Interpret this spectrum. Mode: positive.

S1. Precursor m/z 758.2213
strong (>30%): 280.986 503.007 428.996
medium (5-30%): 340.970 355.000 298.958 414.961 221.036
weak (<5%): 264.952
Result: Reads as siloxane background ion. This scan alone may not settle the call. Observed at 1345 s.

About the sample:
Acquired on: LTQ Velos ETD
Run type: blank
Method: LC-MS/MS lipidomics positive mode
Project: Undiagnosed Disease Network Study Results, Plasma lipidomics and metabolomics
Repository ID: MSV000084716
